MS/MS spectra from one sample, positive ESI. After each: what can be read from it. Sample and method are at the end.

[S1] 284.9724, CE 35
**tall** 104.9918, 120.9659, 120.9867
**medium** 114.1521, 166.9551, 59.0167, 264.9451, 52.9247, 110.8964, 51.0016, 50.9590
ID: Reads as inorganic or metal-containing ion. RT 464 s.

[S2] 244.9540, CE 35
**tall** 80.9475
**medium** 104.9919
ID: Likely salt cluster ion: C4H6O4ClNa4+. RT 465 s.

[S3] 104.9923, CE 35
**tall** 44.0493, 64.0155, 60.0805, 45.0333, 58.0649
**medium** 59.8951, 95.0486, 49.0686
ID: No confident match or formula. RT 465 s.

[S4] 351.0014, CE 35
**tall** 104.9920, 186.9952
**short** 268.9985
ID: Likely salt cluster ion: C8H12O8Na5+. RT 465 s.

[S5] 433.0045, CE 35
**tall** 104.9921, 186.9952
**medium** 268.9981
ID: Likely salt cluster ion: C10H15O10Na6+. RT 465 s.

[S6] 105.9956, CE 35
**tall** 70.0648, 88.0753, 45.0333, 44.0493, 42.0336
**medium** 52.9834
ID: Low-mass fragments fit 42.0336 C2H4N+. RT 466 s.

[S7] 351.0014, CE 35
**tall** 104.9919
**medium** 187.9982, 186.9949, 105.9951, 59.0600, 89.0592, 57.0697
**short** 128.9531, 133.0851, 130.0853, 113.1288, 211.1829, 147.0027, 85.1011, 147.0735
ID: Likely salt cluster ion: C8H12O8Na5+. RT 466 s.

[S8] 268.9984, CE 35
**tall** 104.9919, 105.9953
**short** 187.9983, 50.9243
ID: Likely salt cluster ion: C6H9O6Na4+. RT 467 s.

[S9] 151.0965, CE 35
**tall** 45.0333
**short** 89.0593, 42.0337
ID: Likely Triethylene glycol, OCCOCCOCCO (C6H14O4, [M+H]+). Likely class: Organooxygen compounds. RT 467 s.
Peak assignments: 45.0333: C2H5O+ (C4H10O3 lost) | 89.0593: C4H9O2+ (C2H6O2 lost)
Chance of each structure for C6H14O4 [M+H]+: Triethylene glycol, OCCOCCOCCO, p=0.77 | none of these, p=0.23

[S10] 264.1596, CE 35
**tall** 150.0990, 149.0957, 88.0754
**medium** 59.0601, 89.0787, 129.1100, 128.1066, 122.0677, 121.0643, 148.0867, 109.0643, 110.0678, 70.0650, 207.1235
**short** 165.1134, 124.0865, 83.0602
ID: Ion C15H22NO3+, likely [M+H]+ of C15H21NO3; structure open. Some main peaks are unassigned, so the spectrum may be mixed. RT 467 s.

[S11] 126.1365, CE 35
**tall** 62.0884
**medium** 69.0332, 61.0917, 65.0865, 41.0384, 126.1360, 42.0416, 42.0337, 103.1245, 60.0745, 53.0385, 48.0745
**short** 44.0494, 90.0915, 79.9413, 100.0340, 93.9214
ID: No annotation. RT 468 s.

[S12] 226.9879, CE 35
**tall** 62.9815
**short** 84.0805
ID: Reads as inorganic or metal-containing ion. RT 468 s.

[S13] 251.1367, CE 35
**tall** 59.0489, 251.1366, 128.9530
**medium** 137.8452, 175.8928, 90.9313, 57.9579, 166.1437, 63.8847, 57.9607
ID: The ion is C11H20N2NaO3+. Another ion of the same compound would help confirm this. Some main peaks are unassigned, so the spectrum may be mixed. RT 469 s.

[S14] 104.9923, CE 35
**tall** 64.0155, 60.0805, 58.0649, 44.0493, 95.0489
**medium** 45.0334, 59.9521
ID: Unknown. RT 470 s.

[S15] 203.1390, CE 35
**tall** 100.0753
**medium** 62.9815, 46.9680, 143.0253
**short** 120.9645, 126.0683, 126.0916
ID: [M+H]+ of C9H18N2O3; best candidate, uncertain: N-Acetylisoputreanine, CC(=O)NCCCNCCCC(=O)O. Likely class: Carboxylic acids and derivatives. A better scan would help confirm this. RT 470 s.
Peak assignments: 100.0753: C5H10NO+ (C4H9NO2 lost) | 126.0916: C7H12NO+ (C2H7NO2 lost)
Chance of each structure for C9H18N2O3 [M+H]+: N-Acetylisoputreanine, CC(=O)NCCCNCCCC(=O)O, p=0.62 | none of these, p=0.38

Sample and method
Species: Homo sapiens
MS platform: Thermo Orbitrap Fusion Lumos Tribrid
Study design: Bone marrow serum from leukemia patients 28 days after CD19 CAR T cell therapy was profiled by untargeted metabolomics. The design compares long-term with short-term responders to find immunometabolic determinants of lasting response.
Sample metadata: material: bone marrow serum; method: HILIC positive; time: day 28 after CAR T infusion; clinical group: leukemia, long-term responder to CD19 CAR T therapy; treatment: CD19 CAR T cell therapy
Title: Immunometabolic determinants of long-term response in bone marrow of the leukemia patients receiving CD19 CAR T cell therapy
